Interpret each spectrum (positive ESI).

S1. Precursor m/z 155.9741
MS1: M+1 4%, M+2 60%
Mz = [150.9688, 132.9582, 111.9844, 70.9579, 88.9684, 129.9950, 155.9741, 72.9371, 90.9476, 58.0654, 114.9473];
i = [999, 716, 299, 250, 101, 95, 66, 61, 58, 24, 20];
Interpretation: Likely inorganic or metal-containing ion. Estimated probability 0.80. Retention time: 37.4 min.

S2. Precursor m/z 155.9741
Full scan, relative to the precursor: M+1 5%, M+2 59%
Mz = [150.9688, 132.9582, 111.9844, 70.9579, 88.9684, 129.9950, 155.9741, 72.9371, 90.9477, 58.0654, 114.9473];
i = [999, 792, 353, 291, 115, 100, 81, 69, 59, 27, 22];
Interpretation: Likely inorganic or metal-containing ion. Estimated probability 0.80. Retention time: 37.2 min.

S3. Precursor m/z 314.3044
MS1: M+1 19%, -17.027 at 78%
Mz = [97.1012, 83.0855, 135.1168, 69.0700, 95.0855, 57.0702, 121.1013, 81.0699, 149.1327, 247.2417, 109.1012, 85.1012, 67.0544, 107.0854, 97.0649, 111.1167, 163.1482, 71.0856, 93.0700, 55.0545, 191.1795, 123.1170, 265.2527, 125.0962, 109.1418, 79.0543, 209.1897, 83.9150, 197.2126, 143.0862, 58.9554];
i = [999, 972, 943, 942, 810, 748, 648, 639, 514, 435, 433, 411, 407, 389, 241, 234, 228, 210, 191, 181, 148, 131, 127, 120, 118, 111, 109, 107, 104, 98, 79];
label = ["C7H13+", "C6H11+", "C10H15+", "C5H9+", "C7H11+", "C4H9+", "C9H13+", "C6H9+", "C11H17+", "C18H31+", "C8H13+", "C6H13+", "C5H7+", "C8H11+", "C6H9O+", "C8H15+", "C12H19+", "C5H11+", "C7H9+", "C4H7+", "", "C9H15+", "C18H33O+", "C8H13O+", "", "C6H7+", "", "", "", "", ""]
Interpretation: Likely formula C19H36O2 ([M+NH4]+, ion C19H40NO2+). Estimated probability 0.72. Retention time: 37.3 min.

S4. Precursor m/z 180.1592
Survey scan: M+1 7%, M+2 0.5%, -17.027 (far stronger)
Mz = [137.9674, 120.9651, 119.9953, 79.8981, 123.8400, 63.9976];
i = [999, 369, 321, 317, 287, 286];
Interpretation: Likely inorganic or metal-containing ion. This scan alone may not settle the call. Estimated probability 0.78. Retention time: 37.3 min.

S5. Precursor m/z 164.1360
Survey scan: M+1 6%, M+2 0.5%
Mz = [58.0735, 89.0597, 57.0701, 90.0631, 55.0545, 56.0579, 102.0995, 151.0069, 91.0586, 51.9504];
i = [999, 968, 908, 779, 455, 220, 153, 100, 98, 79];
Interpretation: No formula scored well. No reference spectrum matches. Retention time: 37.2 min.

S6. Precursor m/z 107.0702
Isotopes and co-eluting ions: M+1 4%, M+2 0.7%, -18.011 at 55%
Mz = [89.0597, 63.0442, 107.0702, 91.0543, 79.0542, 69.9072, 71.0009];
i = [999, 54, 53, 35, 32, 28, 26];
label = ["C4H9O2+", "C2H7O2+", "C4H11O3+ precursor", "", "", "", ""]
Interpretation: Likely Diethylene glycol, OCCOCCO (C4H10O3, [M+H]+). Estimated probability 0.71. Retention time: 37.2 min.
Ranked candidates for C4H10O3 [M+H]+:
- Diethylene glycol, OCCOCCO: 71%
- other: 29%

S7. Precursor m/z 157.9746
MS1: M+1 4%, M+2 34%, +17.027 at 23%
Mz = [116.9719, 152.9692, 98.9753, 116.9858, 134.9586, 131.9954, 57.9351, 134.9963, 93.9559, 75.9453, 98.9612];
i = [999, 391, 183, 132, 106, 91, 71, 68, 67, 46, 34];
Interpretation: Likely inorganic or metal-containing ion. Estimated probability 0.80. Retention time: 37.4 min.

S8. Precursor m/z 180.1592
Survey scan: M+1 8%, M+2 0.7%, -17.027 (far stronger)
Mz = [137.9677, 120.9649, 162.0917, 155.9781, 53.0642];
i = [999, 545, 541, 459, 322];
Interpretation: Likely inorganic or metal-containing ion. This scan alone may not settle the call. Estimated probability 0.78. Retention time: 37.2 min.

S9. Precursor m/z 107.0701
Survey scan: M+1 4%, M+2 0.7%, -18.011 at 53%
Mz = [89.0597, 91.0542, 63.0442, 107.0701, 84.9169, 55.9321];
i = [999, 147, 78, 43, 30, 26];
label = ["C4H9O2+", "", "C2H7O2+", "C4H11O3+ precursor", "", ""]
Interpretation: Likely Diethylene glycol, OCCOCCO (C4H10O3, [M+H]+). Class: Organooxygen compounds. Estimated probability 0.71. Retention time: 37.3 min.
Ranked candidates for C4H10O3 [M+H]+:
- Diethylene glycol, OCCOCCO: 71%
- other: 29%

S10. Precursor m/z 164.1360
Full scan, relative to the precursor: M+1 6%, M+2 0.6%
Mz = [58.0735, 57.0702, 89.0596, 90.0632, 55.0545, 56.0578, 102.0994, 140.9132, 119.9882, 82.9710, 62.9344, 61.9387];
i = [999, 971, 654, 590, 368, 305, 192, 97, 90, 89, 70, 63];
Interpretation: No formula scored well. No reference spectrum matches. Retention time: 37.3 min.

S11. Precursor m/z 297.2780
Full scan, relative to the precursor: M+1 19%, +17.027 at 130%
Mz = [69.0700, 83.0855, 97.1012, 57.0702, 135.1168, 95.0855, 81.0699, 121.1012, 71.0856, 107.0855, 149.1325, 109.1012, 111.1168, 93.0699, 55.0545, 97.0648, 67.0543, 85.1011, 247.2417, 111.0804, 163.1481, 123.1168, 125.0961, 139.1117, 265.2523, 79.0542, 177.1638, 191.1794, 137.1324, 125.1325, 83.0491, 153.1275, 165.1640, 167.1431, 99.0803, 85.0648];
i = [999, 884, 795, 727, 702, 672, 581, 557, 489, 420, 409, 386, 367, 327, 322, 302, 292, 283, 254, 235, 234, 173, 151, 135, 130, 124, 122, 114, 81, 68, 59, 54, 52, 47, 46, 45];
label = ["C5H9+", "C6H11+", "C7H13+", "C4H9+", "C10H15+", "C7H11+", "C6H9+", "C9H13+", "C5H11+", "C8H11+", "C11H17+", "C8H13+", "C8H15+", "C7H9+", "C4H7+", "C6H9O+", "C5H7+", "C6H13+", "C18H31+", "C7H11O+", "C12H19+", "C9H15+", "C8H13O+", "C9H15O+", "C18H33O+", "C6H7+", "", "", "C10H17+", "C9H17+", "C5H7O+", "C10H17O+", "C12H21+", "C11H19O+", "C6H11O+", "C5H9O+"]
Interpretation: Tentatively the lipid FA 18:1 methyl ester (C19H36O2, [M+H]+). Estimated probability 0.65. Retention time: 37.1 min.

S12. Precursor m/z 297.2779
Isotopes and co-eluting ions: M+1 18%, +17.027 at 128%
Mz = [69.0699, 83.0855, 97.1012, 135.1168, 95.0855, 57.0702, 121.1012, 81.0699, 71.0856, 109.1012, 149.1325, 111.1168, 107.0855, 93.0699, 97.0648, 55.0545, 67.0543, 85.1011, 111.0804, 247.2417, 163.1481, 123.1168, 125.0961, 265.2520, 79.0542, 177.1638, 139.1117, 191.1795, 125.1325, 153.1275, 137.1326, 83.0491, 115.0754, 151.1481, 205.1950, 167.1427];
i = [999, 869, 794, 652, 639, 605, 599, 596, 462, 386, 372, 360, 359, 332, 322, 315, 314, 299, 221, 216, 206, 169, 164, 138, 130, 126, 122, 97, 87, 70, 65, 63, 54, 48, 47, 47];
label = ["C5H9+", "C6H11+", "C7H13+", "C10H15+", "C7H11+", "C4H9+", "C9H13+", "C6H9+", "C5H11+", "C8H13+", "C11H17+", "C8H15+", "C8H11+", "C7H9+", "C6H9O+", "C4H7+", "C5H7+", "C6H13+", "C7H11O+", "C18H31+", "C12H19+", "C9H15+", "C8H13O+", "C18H33O+", "C6H7+", "", "C9H15O+", "", "C9H17+", "C10H17O+", "C10H17+", "C5H7O+", "C6H11O2+", "C11H19+", "", "C11H19O+"]
Interpretation: Tentatively the lipid FA 18:1 methyl ester (C19H36O2, [M+H]+). Estimated probability 0.65. Retention time: 37.3 min.

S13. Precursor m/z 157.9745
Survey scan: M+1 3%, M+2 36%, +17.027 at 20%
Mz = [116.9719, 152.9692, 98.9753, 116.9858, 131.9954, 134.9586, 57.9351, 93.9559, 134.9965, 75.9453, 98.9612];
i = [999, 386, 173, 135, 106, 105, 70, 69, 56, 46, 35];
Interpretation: Likely inorganic or metal-containing ion. Estimated probability 0.80. Retention time: 37.2 min.

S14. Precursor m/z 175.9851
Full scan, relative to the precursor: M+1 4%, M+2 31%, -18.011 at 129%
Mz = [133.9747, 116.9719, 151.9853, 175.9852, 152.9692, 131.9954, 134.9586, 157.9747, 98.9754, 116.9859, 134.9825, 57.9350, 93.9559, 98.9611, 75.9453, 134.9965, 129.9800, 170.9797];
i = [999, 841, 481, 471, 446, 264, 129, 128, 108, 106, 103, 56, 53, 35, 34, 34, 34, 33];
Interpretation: Likely inorganic or metal-containing ion. Estimated probability 0.80. Retention time: 37.2 min.

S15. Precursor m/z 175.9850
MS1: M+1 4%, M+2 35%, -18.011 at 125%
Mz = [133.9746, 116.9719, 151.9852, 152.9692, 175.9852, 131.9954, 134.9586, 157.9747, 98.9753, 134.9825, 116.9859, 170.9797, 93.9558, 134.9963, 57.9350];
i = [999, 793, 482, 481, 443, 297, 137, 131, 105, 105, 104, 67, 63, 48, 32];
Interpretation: Likely inorganic or metal-containing ion. Estimated probability 0.80. Retention time: 37.3 min.

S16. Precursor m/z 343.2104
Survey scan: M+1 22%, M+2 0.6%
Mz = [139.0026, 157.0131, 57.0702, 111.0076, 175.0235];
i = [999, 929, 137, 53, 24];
label = ["", "C6H5O5+", "C4H9+", "C5H3O3+", ""]
Interpretation: Tentatively tributyl (Z)-prop-1-ene-1,2,3-tricarboxylate, CCCCOC(=O)C=C(CC(=O)OCCCC)C(=O)OCCCC or a related isomer (C18H30O6, [M+H]+). Estimated probability 0.53. Retention time: 37.2 min.

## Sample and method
Mass spectrometer: Thermo Exactive Plus Orbitrap
Method: HILIC, positive mode
Run type: blank
Dataset: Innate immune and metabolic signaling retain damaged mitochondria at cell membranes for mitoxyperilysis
